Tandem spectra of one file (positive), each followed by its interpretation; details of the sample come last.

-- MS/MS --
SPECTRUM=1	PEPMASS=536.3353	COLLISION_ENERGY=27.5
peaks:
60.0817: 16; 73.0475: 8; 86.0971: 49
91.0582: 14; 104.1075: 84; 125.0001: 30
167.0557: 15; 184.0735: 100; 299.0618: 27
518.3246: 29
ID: Tentatively the lipid LPC 18:2;O (C26H50NO8P, [M+H]+).
Assigned peaks: 60.0817 C3H10N+; 86.0971 C5H12N+; 104.1075 C5H14NO+; 125.0001 C2H6O4P+; 184.0735 C5H15NO4P+; 518.3246 C26H49NO7P+ (loss of H2O)

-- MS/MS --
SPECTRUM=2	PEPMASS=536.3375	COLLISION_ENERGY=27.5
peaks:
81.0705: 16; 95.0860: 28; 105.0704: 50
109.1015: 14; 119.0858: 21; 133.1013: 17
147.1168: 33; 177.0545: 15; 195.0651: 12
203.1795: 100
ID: Candidate ion formulas, none certain: C33H46NO5+ (score 0.81, explains 86%). Assuming C33H46NO5+: fragments: 203.1795 C15H23+, 195.0651 C10H11O4+, 177.0545 C10H9O3+, 147.1168 C11H15+, 133.1013 C10H13+, 119.0858 C9H11+, 109.1015 C8H13+, 105.0704 C8H9+, 95.0860 C7H11+, 81.0705 C6H9+.

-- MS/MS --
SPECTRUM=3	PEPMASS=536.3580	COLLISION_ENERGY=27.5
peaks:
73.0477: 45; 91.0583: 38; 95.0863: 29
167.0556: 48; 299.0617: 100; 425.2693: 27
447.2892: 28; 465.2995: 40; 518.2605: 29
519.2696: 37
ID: Tentative composition C30H50NO7+.
Assigned peaks: 95.0863 C7H11+; 167.0556 C5H11O6+; 425.2693 C27H37O4+ (loss of C3H13NO3); 447.2892 C30H39O3+ (loss of H11NO4); 465.2995 C30H41O4+ (loss of H9NO3)

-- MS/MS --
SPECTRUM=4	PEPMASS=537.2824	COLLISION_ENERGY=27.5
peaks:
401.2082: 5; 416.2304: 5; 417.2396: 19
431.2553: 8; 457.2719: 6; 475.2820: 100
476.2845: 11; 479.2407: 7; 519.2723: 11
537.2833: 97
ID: Tentative composition C30H42NaO7+.
Assigned peaks: 401.2082 C25H30NaO3+ (loss of C5H12O4); 417.2396 C26H34NaO3+ (loss of C4H8O4); 431.2553 C27H36NaO3+ (loss of C3H6O4); 457.2719 C29H38NaO3+ (loss of CH4O4); 475.2820 C29H40NaO4+ (loss of CH2O3); 479.2407 C27H36NaO6+ (loss of C3H6O); 519.2723 C30H40NaO6+ (loss of H2O); 537.2833 C30H42NaO7+ precursor

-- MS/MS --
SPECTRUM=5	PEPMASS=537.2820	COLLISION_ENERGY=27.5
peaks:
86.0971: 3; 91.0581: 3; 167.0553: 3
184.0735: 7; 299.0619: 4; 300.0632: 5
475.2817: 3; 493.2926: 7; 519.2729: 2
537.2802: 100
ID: Precursor loses H2O to 519.2729, CO2 to 493.2926.

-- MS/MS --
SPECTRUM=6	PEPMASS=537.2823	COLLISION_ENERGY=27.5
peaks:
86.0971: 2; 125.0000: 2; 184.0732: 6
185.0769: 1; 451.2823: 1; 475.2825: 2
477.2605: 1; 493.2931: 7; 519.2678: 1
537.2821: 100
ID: Precursor loses CO2 to 493.2931. Fragments with one fitting formula: 86.0971 C5H12N+.

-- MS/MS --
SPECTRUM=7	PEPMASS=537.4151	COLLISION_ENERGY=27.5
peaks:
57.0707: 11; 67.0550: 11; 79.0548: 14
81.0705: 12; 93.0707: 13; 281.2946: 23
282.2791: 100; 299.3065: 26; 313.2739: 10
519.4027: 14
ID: Fragments with one fitting formula: 81.0705 C6H9+, 79.0548 C6H7+.

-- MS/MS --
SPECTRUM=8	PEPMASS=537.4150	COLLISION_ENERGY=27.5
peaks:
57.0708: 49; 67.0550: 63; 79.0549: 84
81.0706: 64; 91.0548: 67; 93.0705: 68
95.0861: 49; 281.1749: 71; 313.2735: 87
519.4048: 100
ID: Tentative composition C32H57O6+.
Assigned peaks: 57.0708 C4H9+; 67.0550 C5H7+; 79.0549 C6H7+; 81.0706 C6H9+; 91.0548 C7H7+; 93.0705 C7H9+; 95.0861 C7H11+; 281.1749 C16H25O4+; 313.2735 C19H37O3+; 519.4048 C32H55O5+ (loss of H2O)

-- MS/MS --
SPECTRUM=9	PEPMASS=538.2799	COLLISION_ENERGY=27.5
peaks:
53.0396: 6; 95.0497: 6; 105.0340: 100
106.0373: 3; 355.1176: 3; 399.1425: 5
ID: Tentative composition C31H40NO7+.
Assigned peaks: 53.0396 C4H5+; 95.0497 C6H7O+; 105.0340 C7H5O+

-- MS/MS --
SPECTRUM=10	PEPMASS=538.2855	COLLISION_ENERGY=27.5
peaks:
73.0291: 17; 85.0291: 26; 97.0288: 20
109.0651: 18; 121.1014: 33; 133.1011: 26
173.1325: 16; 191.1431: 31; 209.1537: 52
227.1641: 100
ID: Tentative composition C24H44NO12+. The call may need more than this one scan.
Assigned peaks: 73.0291 C3H5O2+; 85.0291 C4H5O2+; 97.0288 C5H5O2+; 109.0651 C7H9O+; 121.1014 C9H13+; 133.1011 C10H13+; 173.1325 C13H17+; 191.1431 C13H19O+; 209.1537 C13H21O2+; 227.1641 C13H23O3+

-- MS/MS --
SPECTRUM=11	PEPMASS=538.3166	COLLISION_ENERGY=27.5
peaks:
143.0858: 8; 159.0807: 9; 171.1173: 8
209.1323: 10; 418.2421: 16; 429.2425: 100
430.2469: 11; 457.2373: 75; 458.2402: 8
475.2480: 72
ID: Tentative composition C32H44NO6+.
Assigned peaks: 143.0858 C11H11+; 159.0807 C11H11O+; 171.1173 C13H15+; 209.1323 C16H17+; 429.2425 C29H33O3+ (loss of C3H11NO3); 457.2373 C30H33O4+ (loss of C2H11NO2); 475.2480 C30H35O5+ (loss of C2H9NO)

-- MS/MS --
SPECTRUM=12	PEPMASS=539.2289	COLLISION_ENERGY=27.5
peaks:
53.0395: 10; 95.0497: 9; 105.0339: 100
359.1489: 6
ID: Fragments with one fitting formula: 95.0497 C6H7O+. Candidate ion formulas, none certain: C31H31N4O5+ (score 0.20, explains 85%).

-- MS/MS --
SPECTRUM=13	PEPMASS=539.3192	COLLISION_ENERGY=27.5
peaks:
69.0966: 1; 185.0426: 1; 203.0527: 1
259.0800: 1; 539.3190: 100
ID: Tentative composition C27H48NaO9+.
Assigned peaks: 185.0426 C6H10NaO5+; 203.0527 C6H12NaO6+; 259.0800 C9H16NaO7+; 539.3190 C27H48NaO9+ precursor

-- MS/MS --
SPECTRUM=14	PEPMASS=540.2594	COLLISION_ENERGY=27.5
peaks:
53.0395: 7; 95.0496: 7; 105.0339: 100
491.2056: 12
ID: C30H38NO8+; most likely C30H34O8 as [M+NH4]+. No structure assigned.
Assigned peaks: 53.0395 C4H5+; 95.0496 C6H7O+; 105.0339 C7H5O+

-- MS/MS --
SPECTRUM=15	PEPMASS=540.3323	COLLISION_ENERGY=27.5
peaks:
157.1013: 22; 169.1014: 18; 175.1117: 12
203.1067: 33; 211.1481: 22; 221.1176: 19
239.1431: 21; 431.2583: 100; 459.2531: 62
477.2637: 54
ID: Candidate ion formulas, none certain: C32H46NO6+ (score 0.86, explains 93%). Assuming C32H46NO6+: peaks explained: 477.2637 C30H37O5+, 459.2531 C30H35O4+, 431.2583 C29H35O3+, 239.1431 C17H19O+, 221.1176 C13H17O3+, 211.1481 C16H19+, 203.1067 C13H15O2+, 175.1117 C12H15O+, 169.1014 C13H13+, 157.1013 C12H13+.

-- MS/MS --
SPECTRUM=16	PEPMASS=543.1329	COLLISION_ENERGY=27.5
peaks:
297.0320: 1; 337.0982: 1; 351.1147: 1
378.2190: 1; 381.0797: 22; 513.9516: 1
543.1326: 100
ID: Precursor loses C6H10O5 to 381.0797. Candidate ion formulas, none certain: C17H28N4O14P+ (score 0.29, explains 76%); C18H32KO16+ (score 0.15, explains 76%).

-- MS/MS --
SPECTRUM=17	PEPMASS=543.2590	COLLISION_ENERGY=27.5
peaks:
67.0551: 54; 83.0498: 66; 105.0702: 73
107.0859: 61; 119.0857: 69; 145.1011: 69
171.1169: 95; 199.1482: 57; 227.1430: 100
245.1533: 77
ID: Tentative composition C30H39O9+.
Assigned peaks: 67.0551 C5H7+; 83.0498 C5H7O+; 105.0702 C8H9+; 107.0859 C8H11+; 119.0857 C9H11+; 145.1011 C11H13+; 171.1169 C13H15+; 199.1482 C15H19+; 227.1430 C16H19O+; 245.1533 C16H21O2+

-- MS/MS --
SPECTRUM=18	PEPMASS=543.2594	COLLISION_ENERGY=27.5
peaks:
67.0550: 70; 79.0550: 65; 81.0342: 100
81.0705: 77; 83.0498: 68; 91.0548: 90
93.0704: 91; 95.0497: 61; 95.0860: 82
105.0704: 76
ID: Tentative composition C30H39O9+.
Assigned peaks: 67.0550 C5H7+; 79.0550 C6H7+; 81.0342 C5H5O+; 81.0705 C6H9+; 83.0498 C5H7O+; 91.0548 C7H7+; 93.0704 C7H9+; 95.0497 C6H7O+; 95.0860 C7H11+; 105.0704 C8H9+

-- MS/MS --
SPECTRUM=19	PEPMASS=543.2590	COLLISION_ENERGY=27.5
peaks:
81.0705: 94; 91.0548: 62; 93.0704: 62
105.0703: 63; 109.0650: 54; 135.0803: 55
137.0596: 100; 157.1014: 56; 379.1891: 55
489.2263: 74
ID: Tentative composition C30H39O9+.
Assigned peaks: 81.0705 C6H9+; 91.0548 C7H7+; 93.0704 C7H9+; 105.0703 C8H9+; 109.0650 C7H9O+; 135.0803 C9H11O+; 137.0596 C8H9O2+; 157.1014 C12H13+

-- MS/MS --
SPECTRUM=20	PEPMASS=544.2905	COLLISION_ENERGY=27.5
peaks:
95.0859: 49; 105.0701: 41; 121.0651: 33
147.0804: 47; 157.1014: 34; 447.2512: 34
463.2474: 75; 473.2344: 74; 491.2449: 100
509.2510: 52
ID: Tentative composition C30H42NO8+.
Assigned peaks: 95.0859 C7H11+; 105.0701 C8H9+; 121.0651 C8H9O+; 147.0804 C10H11O+; 157.1014 C12H13+; 463.2474 C29H35O5+ (loss of CH7NO3); 473.2344 C30H33O5+ (loss of H9NO3); 491.2449 C30H35O6+ (loss of 2 H2O + NH3)

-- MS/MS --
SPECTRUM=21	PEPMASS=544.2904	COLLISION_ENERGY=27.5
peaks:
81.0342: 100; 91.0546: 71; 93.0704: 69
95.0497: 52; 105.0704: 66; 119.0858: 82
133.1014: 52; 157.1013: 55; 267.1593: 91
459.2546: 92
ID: Tentative composition C30H42NO8+.
Assigned peaks: 81.0342 C5H5O+; 91.0546 C7H7+; 93.0704 C7H9+; 95.0497 C6H7O+; 105.0704 C8H9+; 119.0858 C9H11+; 133.1014 C10H13+; 157.1013 C12H13+; 267.1593 C15H23O4+

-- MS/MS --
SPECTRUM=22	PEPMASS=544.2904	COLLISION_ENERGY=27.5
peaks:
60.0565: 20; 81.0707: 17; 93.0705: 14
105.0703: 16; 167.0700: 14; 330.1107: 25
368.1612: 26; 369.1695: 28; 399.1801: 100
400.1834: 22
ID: Tentative composition C30H42NO8+.
Assigned peaks: 81.0707 C6H9+; 93.0705 C7H9+; 105.0703 C8H9+; 167.0700 C9H11O3+; 330.1107 C18H18O6+•; 369.1695 C22H25O5+ (loss of C8H17NO3); 399.1801 C23H27O6+ (loss of C7H15NO2)

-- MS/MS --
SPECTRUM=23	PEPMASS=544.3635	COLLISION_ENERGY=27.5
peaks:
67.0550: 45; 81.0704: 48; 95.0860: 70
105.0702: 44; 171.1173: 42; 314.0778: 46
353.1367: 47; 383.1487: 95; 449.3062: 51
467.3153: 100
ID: Tentative composition C32H50NO6+.
Chance of each structure for C32H46O6 [M+NH4]+: leptomycin A, CC(C=CC1OC(=O)C=CC1C)=CC(C)CC=CC(C)=CC(C)C(=O)C(C)C(O)C(C)CC(C)=CC(=O)O (14%); none of these (86%)
Assigned peaks: 67.0550 C5H7+; 81.0704 C6H9+; 95.0860 C7H11+; 105.0702 C8H9+; 171.1173 C13H15+; 449.3062 C30H41O3+ (loss of C2H9NO3); 467.3153 C30H43O4+ (loss of C2H7NO2)

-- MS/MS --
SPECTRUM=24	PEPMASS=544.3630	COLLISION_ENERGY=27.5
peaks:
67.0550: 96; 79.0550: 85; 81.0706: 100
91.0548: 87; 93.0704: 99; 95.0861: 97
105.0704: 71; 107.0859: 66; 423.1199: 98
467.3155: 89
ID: Fragments with one fitting formula: 107.0859 C8H11+, 105.0704 C8H9+, 95.0861 C7H11+, 93.0704 C7H9+, 91.0548 C7H7+.

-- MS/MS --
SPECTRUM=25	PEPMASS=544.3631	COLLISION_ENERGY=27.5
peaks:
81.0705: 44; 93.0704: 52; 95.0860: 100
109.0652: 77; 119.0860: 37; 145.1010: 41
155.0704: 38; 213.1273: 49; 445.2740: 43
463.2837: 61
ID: Tentative composition C32H50NO6+.
Chance of each structure for C32H46O6 [M+NH4]+: leptomycin A, CC(C=CC1OC(=O)C=CC1C)=CC(C)CC=CC(C)=CC(C)C(=O)C(C)C(O)C(C)CC(C)=CC(=O)O (18%); CCC(C=CC1CC=CC(=O)O1)=CC(C)CC=CC(C)=CC(C)C(=O)C(C)C(O)C(C)CC(C)=CC(=O)O (9%); none of these (73%)
Assigned peaks: 81.0705 C6H9+; 93.0704 C7H9+; 95.0860 C7H11+; 109.0652 C7H9O+; 119.0860 C9H11+; 145.1010 C11H13+; 155.0704 C8H11O3+; 213.1273 C15H17O+; 445.2740 C30H37O3+ (loss of C2H13NO3); 463.2837 C30H39O4+ (loss of C2H11NO2)

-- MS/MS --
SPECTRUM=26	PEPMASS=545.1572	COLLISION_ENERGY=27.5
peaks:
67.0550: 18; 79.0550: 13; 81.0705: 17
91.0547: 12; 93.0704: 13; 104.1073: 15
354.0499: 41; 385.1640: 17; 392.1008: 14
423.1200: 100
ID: Fragments with one fitting formula: 104.1073 C5H14NO+, 93.0704 C7H9+, 91.0547 C7H7+, 81.0705 C6H9+.

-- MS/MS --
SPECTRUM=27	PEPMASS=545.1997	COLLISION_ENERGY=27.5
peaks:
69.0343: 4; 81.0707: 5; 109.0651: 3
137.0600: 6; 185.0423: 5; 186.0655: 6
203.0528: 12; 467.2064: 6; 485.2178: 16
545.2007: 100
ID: C26H34NaO11+; most likely C26H34O11 as [M+Na]+. No structure assigned.
Assigned peaks: 69.0343 C4H5O+; 81.0707 C6H9+; 109.0651 C7H9O+; 137.0600 C8H9O2+; 185.0423 C6H10NaO5+; 186.0655 C10H11NaO2+•; 203.0528 C6H12NaO6+; 545.2007 C26H34NaO11+ precursor

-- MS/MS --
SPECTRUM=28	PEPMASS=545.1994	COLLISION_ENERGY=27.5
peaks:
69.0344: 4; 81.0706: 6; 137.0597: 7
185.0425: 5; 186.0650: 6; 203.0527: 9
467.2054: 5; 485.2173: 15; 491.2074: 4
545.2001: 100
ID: C26H34NaO11+; most likely C26H34O11 as [M+Na]+. No structure assigned.
Assigned peaks: 69.0344 C4H5O+; 81.0706 C6H9+; 137.0597 C8H9O2+; 185.0425 C6H10NaO5+; 186.0650 C10H11NaO2+•; 203.0527 C6H12NaO6+; 467.2054 C25H32NaO7+ (loss of CH2O4); 545.2001 C26H34NaO11+ precursor

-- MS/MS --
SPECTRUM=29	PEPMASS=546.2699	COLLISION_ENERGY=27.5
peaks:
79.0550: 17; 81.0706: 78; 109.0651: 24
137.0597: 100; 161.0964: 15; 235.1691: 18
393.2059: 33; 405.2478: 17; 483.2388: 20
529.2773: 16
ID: C29H40NO9+; most likely C29H36O9 as [M+NH4]+. No structure assigned.
Chance of each structure for C29H36O9 [M+NH4]+: CC1=CC(=CC(C)C2C3C4(O)OC5(CCC23C)CC23OC(=O)CC2OC(C)(CO)C3CCC5C4=O)OC1=O (15%); Roridin J, CC1=CC2OC3CC4OC(=O)C=CC=CC5OC(OC5C)C(O)C(C)=CC(=O)OCC2(CC1)C4(C)C31CO1 (7%); CC1=CC(=CC(C)C2C3C(=O)OC4(CCC32C)C(C=O)CCC2C(C)(C)OC3CC(=O)OC32C4O)OC1=O (4%); none of these (74%)
Assigned peaks: 79.0550 C6H7+; 81.0706 C6H9+; 109.0651 C7H9O+; 137.0597 C8H9O2+; 161.0964 C11H13O+; 235.1691 C15H23O2+; 393.2059 C25H29O4+ (loss of C4H11NO5); 483.2388 C28H35O7+ (loss of CH5NO2)

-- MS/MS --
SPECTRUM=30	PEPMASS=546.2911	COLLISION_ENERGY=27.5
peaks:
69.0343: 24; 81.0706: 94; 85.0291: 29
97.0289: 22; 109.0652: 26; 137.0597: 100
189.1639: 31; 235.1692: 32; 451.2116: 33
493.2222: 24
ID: Tentative composition C26H44NO11+.
Assigned peaks: 69.0343 C4H5O+; 81.0706 C6H9+; 85.0291 C4H5O2+; 97.0289 C5H5O2+; 109.0652 C7H9O+; 137.0597 C8H9O2+; 189.1639 C14H21+; 235.1692 C15H23O2+

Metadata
Organism listed for the study: Schisandra chinensis
MS platform: Q Exactive
Study: Reference metabolome of Schisandra chinensis, several tissues, redundant spectra removed
